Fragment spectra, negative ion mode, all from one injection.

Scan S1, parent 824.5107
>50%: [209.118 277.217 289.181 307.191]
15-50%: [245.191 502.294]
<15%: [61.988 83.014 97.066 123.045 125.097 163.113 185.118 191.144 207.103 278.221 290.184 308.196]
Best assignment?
Ion formula probably C44H75NO11P-. Class: Glycerophospholipids. (p = 0.83). CE 27.5.
Assigned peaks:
502.294 = C25H45NO7P-
307.191 = C18H27O4-
289.181 = C18H25O3-
277.217 = C18H29O2-
245.191 = C17H25O-
209.118 = C12H17O3-
207.103 = C12H15O3-
191.144 = C13H19O-
185.118 = C10H17O3-
163.113 = C11H15O-
125.097 = C8H13O-
123.045 = C7H7O2-
97.066 = C6H9O-
83.014 = C4H3O2-

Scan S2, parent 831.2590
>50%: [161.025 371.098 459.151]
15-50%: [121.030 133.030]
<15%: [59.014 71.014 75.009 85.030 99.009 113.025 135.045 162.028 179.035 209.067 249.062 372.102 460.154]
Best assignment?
Small ions: 113.025 C5H5O3-, 85.030 C4H5O2-, 71.014 C3H3O2-, 59.014 C2H3O2-. No confident formula. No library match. CE 27.5.

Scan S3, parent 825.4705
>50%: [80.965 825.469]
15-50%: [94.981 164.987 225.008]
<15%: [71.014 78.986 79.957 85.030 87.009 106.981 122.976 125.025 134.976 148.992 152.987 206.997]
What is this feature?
Ion formula probably C40H73O15S-. (p = 0.56). CE 27.5.
Assigned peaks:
825.469 = C40H73O15S- (precursor)
225.008 = C6H9O7S-
164.987 = C4H5O5S-
152.987 = C3H5O5S-
148.992 = C4H5O4S-
134.976 = C3H3O4S-
125.025 = C6H5O3-
122.976 = C2H3O4S-
94.981 = CH3O3S-
85.030 = C4H5O2-
80.965 = HO3S-
78.986 = CH3O2S-
71.014 = C3H3O2-

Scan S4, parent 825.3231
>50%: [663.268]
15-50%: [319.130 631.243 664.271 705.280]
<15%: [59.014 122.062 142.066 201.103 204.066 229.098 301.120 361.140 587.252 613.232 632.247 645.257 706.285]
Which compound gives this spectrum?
Small ions: 142.066 C10H8N-, 122.062 C7H8NO-, 59.014 C2H3O2-. No confident formula. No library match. CE 27.5.

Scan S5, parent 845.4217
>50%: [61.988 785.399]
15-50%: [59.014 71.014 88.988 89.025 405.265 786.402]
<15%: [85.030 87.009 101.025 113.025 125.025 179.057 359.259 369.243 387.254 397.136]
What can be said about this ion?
Small ions: 125.025 C6H5O3-, 113.025 C5H5O3-, 101.025 C4H5O3-, 89.025 C3H5O3-, 87.009 C3H3O3-, 71.014 C3H3O2-, 59.014 C2H3O2-. No confident formula. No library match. CE 27.5.

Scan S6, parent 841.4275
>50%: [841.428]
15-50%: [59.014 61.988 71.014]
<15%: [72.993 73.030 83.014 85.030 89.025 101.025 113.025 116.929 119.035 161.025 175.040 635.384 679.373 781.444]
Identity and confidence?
Small ions: 119.035 C4H7O4-, 113.025 C5H5O3-, 101.025 C4H5O3-, 89.025 C3H5O3-, 85.030 C4H5O2-, 83.014 C4H3O2-, 73.030 C3H5O2-, 72.993 C2HO3-, 71.014 C3H3O2-, 59.014 C2H3O2-. No confident formula. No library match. CE 27.5.

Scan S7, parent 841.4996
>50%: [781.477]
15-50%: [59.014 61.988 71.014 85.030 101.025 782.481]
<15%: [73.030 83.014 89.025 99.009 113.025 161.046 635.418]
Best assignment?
Small ions: 161.046 C6H9O5-, 113.025 C5H5O3-, 101.025 C4H5O3-, 85.030 C4H5O2-, 83.014 C4H3O2-, 73.030 C3H5O2-, 71.014 C3H3O2-, 59.014 C2H3O2-. No confident formula. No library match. CE 27.5.

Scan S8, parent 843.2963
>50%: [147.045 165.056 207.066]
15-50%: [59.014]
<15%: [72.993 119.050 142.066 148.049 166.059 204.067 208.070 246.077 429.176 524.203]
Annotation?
Small ions: 142.066 C10H8N-, 59.014 C2H3O2-. No confident formula. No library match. CE 27.5.

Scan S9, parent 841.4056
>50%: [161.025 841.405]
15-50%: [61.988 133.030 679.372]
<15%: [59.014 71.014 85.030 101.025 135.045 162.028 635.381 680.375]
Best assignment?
Small ions: 71.014 C3H3O2-, 59.014 C2H3O2-. No confident formula. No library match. CE 27.5.

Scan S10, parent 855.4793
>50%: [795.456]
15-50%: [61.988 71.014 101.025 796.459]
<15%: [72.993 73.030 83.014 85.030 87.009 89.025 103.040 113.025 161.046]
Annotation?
Small ions: 161.046 C6H9O5-, 113.025 C5H5O3-, 101.025 C4H5O3-, 89.025 C3H5O3-, 85.030 C4H5O2-, 73.030 C3H5O2-, 71.014 C3H3O2-. No confident formula. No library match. CE 27.5.

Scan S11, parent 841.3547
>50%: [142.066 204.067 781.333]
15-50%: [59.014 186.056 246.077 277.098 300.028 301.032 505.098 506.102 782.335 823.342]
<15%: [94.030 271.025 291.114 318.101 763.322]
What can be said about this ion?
Small ions: 142.066 C10H8N-, 94.030 C5H4NO-, 59.014 C2H3O2-. No confident formula. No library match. CE 27.5.

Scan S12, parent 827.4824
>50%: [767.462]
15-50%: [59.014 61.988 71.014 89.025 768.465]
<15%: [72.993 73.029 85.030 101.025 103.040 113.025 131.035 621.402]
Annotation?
Neutral losses: C2H4O2 to 767.462. Small ions: 131.035 C5H7O4-, 101.025 C4H5O3-, 89.025 C3H5O3-, 85.030 C4H5O2-, 73.029 C3H5O2-, 71.014 C3H3O2-, 59.014 C2H3O2-. No confident formula. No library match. CE 27.5.

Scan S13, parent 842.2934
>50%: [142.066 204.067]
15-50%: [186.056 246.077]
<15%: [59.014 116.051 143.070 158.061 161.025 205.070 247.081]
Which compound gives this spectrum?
Small ions: 142.066 C10H8N-, 59.014 C2H3O2-. No confident formula. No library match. CE 27.5.

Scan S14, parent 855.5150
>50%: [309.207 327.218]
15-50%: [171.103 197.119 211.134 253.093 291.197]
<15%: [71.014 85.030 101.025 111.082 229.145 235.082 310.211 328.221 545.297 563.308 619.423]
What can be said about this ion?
Small ions: 171.103 C9H15O3-, 111.082 C7H11O-, 101.025 C4H5O3-, 85.030 C4H5O2-, 71.014 C3H3O2-. No confident formula. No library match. CE 27.5.

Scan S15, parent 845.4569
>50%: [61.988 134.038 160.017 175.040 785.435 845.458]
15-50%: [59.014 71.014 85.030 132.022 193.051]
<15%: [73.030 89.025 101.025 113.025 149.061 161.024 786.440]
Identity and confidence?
Small ions: 113.025 C5H5O3-, 101.025 C4H5O3-, 89.025 C3H5O3-, 85.030 C4H5O2-, 73.030 C3H5O2-, 71.014 C3H3O2-, 59.014 C2H3O2-. No confident formula. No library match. CE 27.5.

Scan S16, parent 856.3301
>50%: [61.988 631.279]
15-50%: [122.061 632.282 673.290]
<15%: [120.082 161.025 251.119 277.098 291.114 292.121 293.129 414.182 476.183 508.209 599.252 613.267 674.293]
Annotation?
Small ions: 122.061 C7H8NO-, 120.082 C8H10N-. No confident formula. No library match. CE 27.5.

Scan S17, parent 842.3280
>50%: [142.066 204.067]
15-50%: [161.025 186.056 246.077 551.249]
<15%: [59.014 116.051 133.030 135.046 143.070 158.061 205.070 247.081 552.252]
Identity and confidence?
Small ions: 142.066 C10H8N-, 59.014 C2H3O2-. No confident formula. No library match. CE 27.5.

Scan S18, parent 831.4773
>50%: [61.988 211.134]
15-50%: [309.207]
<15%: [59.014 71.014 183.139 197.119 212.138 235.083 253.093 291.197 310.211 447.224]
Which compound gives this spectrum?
Ion formula probably C42H71O16-. (p = 0.77). CE 27.5.
Assigned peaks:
447.224 = C21H35O10-
309.207 = C18H29O4-
291.197 = C18H27O3-
253.093 = C9H17O8-
235.083 = C9H15O7-
211.134 = C12H19O3-
197.119 = C11H17O3-
183.139 = C11H19O2-
71.014 = C3H3O2-
59.014 = C2H3O2-

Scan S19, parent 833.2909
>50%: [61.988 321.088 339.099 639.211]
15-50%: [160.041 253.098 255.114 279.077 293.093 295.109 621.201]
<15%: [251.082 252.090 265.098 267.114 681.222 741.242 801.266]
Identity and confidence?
Neutral losses: CH4O to 801.266. No confident formula. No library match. CE 27.5.

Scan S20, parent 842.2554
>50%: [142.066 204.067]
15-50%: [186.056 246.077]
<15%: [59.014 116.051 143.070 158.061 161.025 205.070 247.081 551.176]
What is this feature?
Small ions: 142.066 C10H8N-, 59.014 C2H3O2-. No confident formula. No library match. CE 27.5.

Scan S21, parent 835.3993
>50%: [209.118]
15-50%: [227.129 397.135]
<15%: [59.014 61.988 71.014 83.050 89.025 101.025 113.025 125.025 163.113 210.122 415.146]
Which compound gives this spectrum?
Small ions: 101.025 C4H5O3-, 89.025 C3H5O3-, 83.050 C5H7O-, 71.014 C3H3O2-, 59.014 C2H3O2-. No confident formula. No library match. CE 27.5.

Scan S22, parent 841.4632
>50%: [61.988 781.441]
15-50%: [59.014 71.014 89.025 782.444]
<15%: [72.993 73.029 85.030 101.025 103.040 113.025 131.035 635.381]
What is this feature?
Small ions: 131.035 C5H7O4-, 101.025 C4H5O3-, 89.025 C3H5O3-, 85.030 C4H5O2-, 73.029 C3H5O2-, 71.014 C3H3O2-, 59.014 C2H3O2-. No confident formula. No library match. CE 27.5.

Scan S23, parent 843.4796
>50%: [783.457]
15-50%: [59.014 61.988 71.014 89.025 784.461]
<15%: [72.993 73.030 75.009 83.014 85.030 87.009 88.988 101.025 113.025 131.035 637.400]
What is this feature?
Small ions: 131.035 C5H7O4-, 113.025 C5H5O3-, 101.025 C4H5O3-, 89.025 C3H5O3-, 85.030 C4H5O2-, 75.009 C2H3O3-, 73.030 C3H5O2-, 71.014 C3H3O2-, 59.014 C2H3O2-. No confident formula. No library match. CE 27.5.

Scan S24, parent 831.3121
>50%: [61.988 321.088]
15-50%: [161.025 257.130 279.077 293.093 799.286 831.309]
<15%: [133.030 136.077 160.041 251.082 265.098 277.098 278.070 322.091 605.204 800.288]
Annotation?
Small ions: 136.077 C8H10NO-. No confident formula. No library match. CE 27.5.

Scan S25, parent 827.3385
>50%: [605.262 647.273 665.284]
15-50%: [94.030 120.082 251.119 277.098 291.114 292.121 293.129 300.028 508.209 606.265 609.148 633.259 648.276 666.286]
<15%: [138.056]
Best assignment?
Small ions: 138.056 C7H8NO2-, 120.082 C8H10N-, 94.030 C5H4NO-. No confident formula. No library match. CE 27.5.

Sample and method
Source given for the study: Ziziphus jujuba
Instrument: Q Exactive
Data set: Reference metabolome of Ziziphus jujuba, several tissues, redundant spectra removed
